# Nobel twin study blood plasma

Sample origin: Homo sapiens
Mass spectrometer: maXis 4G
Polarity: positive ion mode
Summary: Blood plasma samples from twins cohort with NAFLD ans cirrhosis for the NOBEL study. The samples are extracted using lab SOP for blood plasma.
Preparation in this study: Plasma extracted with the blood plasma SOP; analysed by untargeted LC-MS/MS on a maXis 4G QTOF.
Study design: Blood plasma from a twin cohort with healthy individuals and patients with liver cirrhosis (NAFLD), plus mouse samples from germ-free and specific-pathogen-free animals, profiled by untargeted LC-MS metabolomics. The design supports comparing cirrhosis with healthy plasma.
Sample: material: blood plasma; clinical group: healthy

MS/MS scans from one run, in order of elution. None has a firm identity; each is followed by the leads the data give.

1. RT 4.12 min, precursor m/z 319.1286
123.1188 11
143.0836 13
154.0625 13 C8H10O3+•
157.0948 14
162.0598 14
188.0707 62 C11H10NO2+
199.1224 24 C13H15N2+
210.1092 11
212.0901 10
212.1327 10
214.0873 13 C13H12NO2+
214.1130 10
225.1029 11 C14H13N2O+ (C2H6O4 lost)
228.0990 21 C11H16O5+•
228.1368 10
229.1025 13
240.0958 13
255.1105 14 C12H17NO5+•
256.0638 10
256.0964 100 C15H14NO3+ (CH5NO2 lost)
258.0810 11
271.1058 11
274.1097 15
284.0909 19 C16H14NO4+ (H2O + NH3 lost)
285.0903 15
299.1331 31
300.1396 18
302.1030 80 C16H16NO5+ (NH3 lost)
What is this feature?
Best ion formula, uncertain: C16H19N2O5+. Estimated probability 0.56.

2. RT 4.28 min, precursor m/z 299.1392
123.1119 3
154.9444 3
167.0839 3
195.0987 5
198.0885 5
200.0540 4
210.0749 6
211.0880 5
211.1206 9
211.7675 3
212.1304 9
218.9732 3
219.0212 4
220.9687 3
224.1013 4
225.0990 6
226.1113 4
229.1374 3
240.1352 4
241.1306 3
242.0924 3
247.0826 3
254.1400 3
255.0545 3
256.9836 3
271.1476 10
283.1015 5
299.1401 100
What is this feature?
Best ion formula, uncertain: C17H19N2O3+.

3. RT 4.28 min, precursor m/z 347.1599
97.0105 5
101.0247 12
117.0896 6
127.0317 5
132.0792 5
139.0749 6 C8H11O2+
143.0967 6
154.0700 6
174.0903 8
187.1230 18 C12H15N2+
197.0204 7
215.1169 100 C13H15N2O+
216.1197 13
217.0383 6
229.1543 5
231.0480 5
239.1262 6
243.1404 5
245.1302 6
252.0248 6
269.0277 7
269.1283 8 C16H17N2O2+ (C2H6O3 lost)
284.6856 6
301.1304 7
315.1354 31
316.1392 7
325.8733 6
347.1619 61 C18H23N2O5+ precursor
Best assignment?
Best ion formula, uncertain: C18H23N2O5+. Estimated probability 0.53.

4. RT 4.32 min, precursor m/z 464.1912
86.0968 3
115.0541 3
132.0582 2
137.0597 9 C8H9O2+
138.0620 3
143.0301 2
143.0472 4
160.0535 3
171.0419 6
176.1523 2
203.0719 49
204.0746 7
205.0822 3
271.2068 2
288.1595 100 C17H22NO3+
289.1663 17 C17H23NO3+•
290.1742 6 C17H24NO3+
297.1242 2
424.9771 2
464.1925 45 C23H30NO9+ precursor
Best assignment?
Best ion formula, uncertain: C23H30NO9+. This scan alone may not settle the call. Estimated probability 0.79.

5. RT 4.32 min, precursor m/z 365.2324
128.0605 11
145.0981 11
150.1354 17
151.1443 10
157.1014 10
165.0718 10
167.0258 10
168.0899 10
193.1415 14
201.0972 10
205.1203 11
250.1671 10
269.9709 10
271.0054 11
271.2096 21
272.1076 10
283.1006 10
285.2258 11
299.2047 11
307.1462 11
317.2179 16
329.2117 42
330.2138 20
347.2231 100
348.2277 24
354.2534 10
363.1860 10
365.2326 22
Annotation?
C21H33O5+; most likely C21H32O5 as [M+H]+. No structure assigned.

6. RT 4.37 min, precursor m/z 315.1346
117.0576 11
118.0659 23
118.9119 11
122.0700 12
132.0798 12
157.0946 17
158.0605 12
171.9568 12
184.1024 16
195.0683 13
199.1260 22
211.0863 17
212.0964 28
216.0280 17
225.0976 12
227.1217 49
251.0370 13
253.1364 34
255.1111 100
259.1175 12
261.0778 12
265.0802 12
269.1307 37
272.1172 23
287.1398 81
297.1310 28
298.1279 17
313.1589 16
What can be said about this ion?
Composition C17H19N2O4+; not identified further. This scan alone may not settle the call.

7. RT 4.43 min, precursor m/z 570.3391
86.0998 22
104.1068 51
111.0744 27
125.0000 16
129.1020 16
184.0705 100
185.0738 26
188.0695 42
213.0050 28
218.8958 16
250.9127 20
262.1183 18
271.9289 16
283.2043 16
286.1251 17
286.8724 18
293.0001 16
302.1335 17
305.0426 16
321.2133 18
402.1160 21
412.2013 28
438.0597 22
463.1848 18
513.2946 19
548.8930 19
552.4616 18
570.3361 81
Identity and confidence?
By mass alone: 129.1020 C6H13N2O+, 104.1068 C5H14NO+. Often a marker: 104.1068 (choline); isomers are possible. No confident formula. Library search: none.

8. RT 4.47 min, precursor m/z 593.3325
86.0955 4 C5H12N+
135.1117 6
164.0710 9 C9H10NO2+
180.0984 9 C5H14N3O4+
184.0370 5
184.0739 7
210.1174 5
212.1311 15 C14H16N2+•
225.1378 11 C15H17N2+
229.0419 6
274.1493 9
274.2258 6
285.1609 23
286.1759 5 C13H24N3O4+
343.1666 68 C19H23N2O4+
344.1134 9 C18H18NO6+
344.1713 71
345.1756 20
409.2604 6 C24H33N4O2+
445.0665 5
468.2498 27 C26H34N3O5+
469.2577 9 C28H37O6+
508.2021 5
527.4531 6
561.8810 5
590.3049 5
591.3120 10
593.3354 100 C33H45N4O6+ precursor
What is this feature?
C33H45N4O6+; most likely C33H44N4O6 as [M+H]+. No structure assigned. Class: Tetrapyrroles and derivatives. Estimated probability 0.76.
Ranked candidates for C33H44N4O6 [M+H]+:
- Urobilinogen, CCC1=C(C)C(Cc2[nH]c(Cc3[nH]c(CC4NC(=O)C(C)=C4CC)c(C)c3CCC(=O)O)c(CCC(=O)O)c2C)NC1=O, p=46%
- not listed, p=54%

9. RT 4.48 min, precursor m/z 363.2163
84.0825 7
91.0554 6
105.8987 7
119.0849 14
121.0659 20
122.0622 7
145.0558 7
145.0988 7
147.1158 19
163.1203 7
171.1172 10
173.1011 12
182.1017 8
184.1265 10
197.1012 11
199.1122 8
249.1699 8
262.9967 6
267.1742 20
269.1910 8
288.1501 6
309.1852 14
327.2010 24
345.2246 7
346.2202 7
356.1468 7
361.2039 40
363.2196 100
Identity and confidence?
Mass differences fit 3 H2O to 309.1852. By mass alone: 171.1172 C13H15+. No confident formula. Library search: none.

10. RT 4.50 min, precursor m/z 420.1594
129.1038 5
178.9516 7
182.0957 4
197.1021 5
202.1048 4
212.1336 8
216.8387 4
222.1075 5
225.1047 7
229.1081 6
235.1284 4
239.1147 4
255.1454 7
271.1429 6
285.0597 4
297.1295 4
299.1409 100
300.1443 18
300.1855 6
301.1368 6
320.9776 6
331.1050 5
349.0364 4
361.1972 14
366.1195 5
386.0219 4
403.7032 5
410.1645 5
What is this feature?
Best ion formula, uncertain: C20H26N3O5S+. This scan alone may not settle the call.

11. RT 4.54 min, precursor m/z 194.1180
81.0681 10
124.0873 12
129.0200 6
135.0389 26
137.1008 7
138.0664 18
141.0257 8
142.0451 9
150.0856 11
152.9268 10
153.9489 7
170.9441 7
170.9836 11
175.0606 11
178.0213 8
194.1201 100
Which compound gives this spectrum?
By mass alone: 138.0664 C6H8N3O+, 124.0873 C6H10N3+. No confident formula. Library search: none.

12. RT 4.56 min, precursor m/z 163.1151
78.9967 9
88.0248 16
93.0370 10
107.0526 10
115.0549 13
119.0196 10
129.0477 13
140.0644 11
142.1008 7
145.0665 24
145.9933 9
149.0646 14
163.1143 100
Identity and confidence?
Best ion formula, uncertain: C8H19OS+. This scan alone may not settle the call.

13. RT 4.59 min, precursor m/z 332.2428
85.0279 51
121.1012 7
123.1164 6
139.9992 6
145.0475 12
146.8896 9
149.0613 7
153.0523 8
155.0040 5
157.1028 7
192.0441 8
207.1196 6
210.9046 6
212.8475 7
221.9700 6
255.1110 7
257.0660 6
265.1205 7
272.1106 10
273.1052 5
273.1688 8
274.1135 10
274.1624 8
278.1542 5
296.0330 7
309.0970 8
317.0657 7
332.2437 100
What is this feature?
Composition C17H34NO5+; not identified further. This scan alone may not settle the call.

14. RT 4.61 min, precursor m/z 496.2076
120.9556 14
136.0775 13
166.0872 17 C9H12NO2+
181.0681 14
187.1211 13
196.1060 15
197.0789 11 C8H11N3O3+•
228.0889 17 C13H12N2O2+•
242.1046 12 C14H14N2O2+•
256.1115 20 C19H14N+
285.1156 12 C20H15NO+•
296.1263 15 C15H20O6+•
299.1517 15 C18H21NO3+•
301.1175 12 C16H17N2O4+
303.1334 100 C16H19N2O4+
304.1475 14
305.0710 18
318.2251 15
336.0779 14 C23H12O3+•
354.2851 26
397.3292 15
414.3357 28
414.9693 13
428.0903 13
450.2060 14
475.3240 12
494.2231 18
496.2136 44 C26H30N3O7+ precursor
Best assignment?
Best ion formula, uncertain: C26H30N3O7+. Estimated probability 0.53.

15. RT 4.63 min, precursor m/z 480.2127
123.0457 11
134.0606 11 C8H8NO+
152.0723 24
163.1168 13
179.0707 10 C10H11O3+
184.8265 11
185.0459 11
194.0833 38 C13H10N2+•
195.0873 17
200.1203 11 C14H16O+•
209.0792 15 C9H11N3O3+•
209.1077 11 C14H13N2+
211.0620 12 C13H9NO2+•
211.1110 14 C15H15O+
213.1605 13 C11H21N2O2+
270.1100 12 C13H18O6+•
282.0233 11
287.1390 93 C16H19N2O3+
299.1382 100 C17H19N2O3+
299.1912 11
300.1440 12
302.1786 17 C21H22N2+•
303.1687 11
392.1970 12 C23H26N3O3+ (C3H4O3 lost)
452.2184 16 C25H30N3O5+ (CO lost)
456.1396 12
460.2523 14
480.2106 72 C26H30N3O6+ precursor
Annotation?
Best ion formula, uncertain: C26H30N3O6+. This scan alone may not settle the call. Estimated probability 0.78.
